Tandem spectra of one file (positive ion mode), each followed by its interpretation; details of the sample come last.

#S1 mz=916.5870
strong (>30%): 611.5033 [C40H67O4+] 733.5176 734.5210 857.5107 [C50H75NaO8P+ loss of C3H9N] 858.5150 [C50H76NaO8P+•] 916.5823 [C53H84NNaO8P+ (precursor)]
medium (5-30%): 86.0968 [C5H12N+] 146.9812 [C2H5NaO4P+] 184.0732 327.2921 399.2912 612.5047 735.5245 859.5178
weak (<5%): 117.0689 145.1005 157.1022 201.1608 328.2966 400.2951 613.5126 857.3989 860.5191 878.5599
Annotation: Likely formula C53H84NO8P ([M+Na]+, ion C53H84NNaO8P+). (p = 0.86). tR 625 s.

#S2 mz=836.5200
strong (>30%): 164.0087 [C2H8NNaO4P+] 184.0731 695.5002 697.5211 699.5350 [C43H74NO4P+•] 836.5174 [C47H76NNaO8P+ (precursor)]
medium (5-30%): 120.9664 131.0856 [C10H11+] 133.1017 [C10H13+] 159.1171 [C12H15+] 185.0746 597.4886 [C39H65O4+] 673.5226 696.5082 698.5210 699.4657 700.5372 793.4827 794.4802
weak (<5%): 145.1001 [C11H13+] 161.1375 201.1656 313.2716 387.2854 [C23H40NaO3+] 465.2374 598.5106 674.5245 795.4817
Annotation: Tentative composition C47H76NNaO8P+. (p = 0.86). tR 630 s.

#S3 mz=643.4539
strong (>30%): 643.4534 [C37H64NaO7+ (precursor)]
medium (5-30%): 369.2020 [C21H30NaO4+] 387.2134 [C21H32NaO5+] 388.2203 [C21H33NaO5+•] 625.4426 [C37H62NaO6+ loss of H2O]
weak (<5%): 215.1461 219.0963 269.2290 279.2303 370.2008 445.3250 626.4490 [C37H63NaO6+•] 640.3990 641.4331
Annotation: Tentative composition C37H64NaO7+. (p = 0.66). tR 638 s.

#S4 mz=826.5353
strong (>30%): 184.0734
medium (5-30%): 146.9831 [C4H4O4P+] 185.0762 643.4702 644.4689 767.4622 [C43H69NaO8P+ loss of C3H9N] 826.5361 [C46H78NNaO8P+ (precursor)]
weak (<5%): 86.0956 621.4899 622.4952 689.5180 768.4570 [C42H68NNaO8P+ loss of C4H10] 769.4721 824.5844
Annotation: Tentative composition C46H78NNaO8P+. This ion alone may not settle the call. (p = 0.82). tR 639 s.

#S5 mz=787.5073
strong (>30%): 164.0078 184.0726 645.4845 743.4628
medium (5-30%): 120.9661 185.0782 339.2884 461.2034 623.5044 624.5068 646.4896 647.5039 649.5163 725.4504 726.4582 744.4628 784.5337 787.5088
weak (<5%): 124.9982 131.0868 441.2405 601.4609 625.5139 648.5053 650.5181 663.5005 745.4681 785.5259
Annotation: The ion is C43H74NNaO8P+. Likely class: Glycerophospholipids. What was isolated is the M+1 isotope of that ion. (p = 0.91). tR 640 s.

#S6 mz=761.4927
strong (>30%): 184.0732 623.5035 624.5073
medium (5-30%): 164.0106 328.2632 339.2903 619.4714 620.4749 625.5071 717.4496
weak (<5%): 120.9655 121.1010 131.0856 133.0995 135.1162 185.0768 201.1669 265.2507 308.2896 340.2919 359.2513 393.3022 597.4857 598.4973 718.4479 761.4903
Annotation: Tentative composition C43H71NO8P+. What was isolated is the M+1 isotope of that ion. (p = 0.70). tR 653 s.

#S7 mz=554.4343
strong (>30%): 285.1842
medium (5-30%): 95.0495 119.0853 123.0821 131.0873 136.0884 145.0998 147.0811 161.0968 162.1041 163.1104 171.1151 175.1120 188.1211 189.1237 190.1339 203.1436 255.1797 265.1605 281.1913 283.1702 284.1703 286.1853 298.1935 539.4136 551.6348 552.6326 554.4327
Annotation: Low-mass fragments fit 119.0853 C9H11+, 95.0495 C6H7O+. tR 656 s.

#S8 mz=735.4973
strong (>30%): 313.2736 [C19H37O3+] 597.4872 598.4913
medium (5-30%): 184.0730 239.2350 328.2672 385.2754 599.5025 735.4971 [C40H73NaO8P+ (precursor)]
weak (<5%): 109.0990 119.0853 121.0997 133.0985 145.1012 [C11H13+] 149.0009 173.1348 314.2801 351.2325 359.2675 407.2575
Annotation: Tentative composition C40H73NaO8P+. This scan alone may not settle the call. (p = 0.65). tR 656 s.
Ranked candidates for C40H73O8P [M+Na]+: CCC=CCC=CCC=CCCCCCCCC(=O)OC(COC(=O)CCCCCCCCCCCCCCCC)COP(=O)(O)OCC, p=28%; not listed, p=72%

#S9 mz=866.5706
strong (>30%): 184.0722 725.5566 726.5558 [C45H77NO4P+]
medium (5-30%): 117.0690 [C9H9+] 119.0876 121.0981 354.2777 385.2746 [C25H37O3+] 386.2808 685.4779 [C38H70O8P+] 686.4797 727.5572 800.5162 808.4888 [C47H71NO8P+ loss of C4H10] 809.4686 810.4926
weak (<5%): 95.0829 133.1018 [C10H13+] 145.0992 361.2824 387.2883 [C25H39O3+] 388.3009 [C28H38N+] 415.3190 [C27H43O3+] 703.5004 737.5130
Annotation: The ion is C51H81NO8P+. Likely class: Glycerophospholipids. (p = 0.94). tR 665 s.

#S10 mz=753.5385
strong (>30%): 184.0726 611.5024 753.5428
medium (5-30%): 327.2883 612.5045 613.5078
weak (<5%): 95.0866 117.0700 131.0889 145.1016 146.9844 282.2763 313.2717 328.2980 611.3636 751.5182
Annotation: Low-mass fragments fit 145.1016 C11H13+, 117.0700 C9H9+. tR 672 s.

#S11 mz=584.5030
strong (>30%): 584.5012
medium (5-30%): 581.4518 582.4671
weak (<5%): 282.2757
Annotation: The ion is C36H67NNaO3+. This ion alone may not settle the call. tR 674 s.

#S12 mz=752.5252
strong (>30%): 184.0734 611.5042 [C40H67O4+] 612.5100
medium (5-30%): 119.0853 [C9H11+] 185.0760 327.2925 [C23H37N+•] 328.2978 567.4413 [C37H59O4+] 608.5059 609.5207 [C41H69O3+] 613.5073 687.5026 749.5037 750.5299 752.5205 [C42H75NO8P+ (precursor)]
Annotation: Tentative composition C42H75NO8P+. (p = 0.85). tR 675 s.

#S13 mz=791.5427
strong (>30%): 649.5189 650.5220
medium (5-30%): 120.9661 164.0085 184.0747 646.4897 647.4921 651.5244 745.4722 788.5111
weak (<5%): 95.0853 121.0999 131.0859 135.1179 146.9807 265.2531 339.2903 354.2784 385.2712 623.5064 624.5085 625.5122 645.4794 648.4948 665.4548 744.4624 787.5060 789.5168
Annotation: Tentative composition C45H77NO8P+. What was isolated is the M+1 isotope of that ion. (p = 0.60). tR 678 s.

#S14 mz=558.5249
strong (>30%): 257.2272 [C19H29+] 274.2530 [C19H32N+] 284.2950 [C18H38NO+]
medium (5-30%): 81.0702 [C6H9+] 95.0874 109.1007 [C8H13+] 123.1167 [C9H15+] 131.0845 [C10H11+] 145.0985 147.1157 [C11H15+] 159.1152 161.1294 173.1347 175.1489 179.1781 192.1767 215.1754 229.1940 [C17H25+] 231.2097 [C17H27+] 245.2298 258.2379 275.2469 285.2959 292.2606 293.2668 380.3535 540.5123 [C37H66NO+ loss of H2O] 558.5257 [C37H68NO2+ (precursor)]
Annotation: Tentatively the lipid Cer 37:3;O2 (C37H69NO3, [M+H-H2O]+). This ion alone may not settle the call. (p = 0.56). tR 687 s.

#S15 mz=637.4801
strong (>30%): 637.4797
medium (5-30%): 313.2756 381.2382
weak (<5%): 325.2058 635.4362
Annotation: Tentative composition C39H66NaO5+. This ion alone may not settle the call. tR 687 s.

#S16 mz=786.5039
strong (>30%): 164.0081 [C2H8NNaO4P+] 623.5043 [C41H67O4+] 645.4849 646.4894 649.5199 [C39H72NO4P+•] 743.4630 [C41H69NaO8P+ loss of C2H5N] 786.5048 [C43H74NNaO8P+ (precursor)]
medium (5-30%): 120.9653 265.2530 [C18H33O+] 339.2924 415.2243 487.2227 [C25H37NaO6P+] 624.5051 [C39H69NaO4+•] 647.4910 650.5220 744.4650 745.4669
weak (<5%): 109.1012 131.0854 145.9985 [C2H6NNaO3P+] 182.0180 184.0724 239.2363 354.2776 385.2721 433.2305 625.5108 663.5015
Annotation: Tentative composition C43H74NNaO8P+. (p = 0.74). tR 702 s.

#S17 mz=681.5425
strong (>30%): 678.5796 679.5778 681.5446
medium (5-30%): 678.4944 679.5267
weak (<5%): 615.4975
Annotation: Tentative composition C48H73S+. Much of the strong signal is not assigned to this ion. tR 733 s.

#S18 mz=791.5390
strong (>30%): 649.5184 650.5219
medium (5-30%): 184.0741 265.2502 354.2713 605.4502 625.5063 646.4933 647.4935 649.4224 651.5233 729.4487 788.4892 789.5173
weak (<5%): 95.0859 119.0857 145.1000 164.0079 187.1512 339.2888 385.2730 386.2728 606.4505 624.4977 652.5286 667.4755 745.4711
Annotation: Tentative composition C45H77NO8P+. What was isolated is the M+1 isotope of that ion. (p = 0.57). tR 743 s.

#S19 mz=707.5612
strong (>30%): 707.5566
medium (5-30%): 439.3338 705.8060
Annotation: Tentative composition C41H78NaO7+. What was isolated is the M+2 isotope of that ion. tR 745 s.

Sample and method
Source given for the study: food metagenome
Mass spectrometer: maXis
Preparation in this study: Ethanol extraction of food and beverage samples; C18 reversed-phase UHPLC; Bruker maXis Impact Q-TOF; positive polarity LC-MS/MS with ramped collision energies.
Study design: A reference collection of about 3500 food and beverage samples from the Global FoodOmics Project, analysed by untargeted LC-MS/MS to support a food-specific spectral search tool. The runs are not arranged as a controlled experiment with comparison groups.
Material: food and beverage
Method: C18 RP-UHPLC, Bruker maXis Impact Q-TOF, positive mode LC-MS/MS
Extract: ethanol
Title: Global Foodomics dataset 3500
Keywords: food
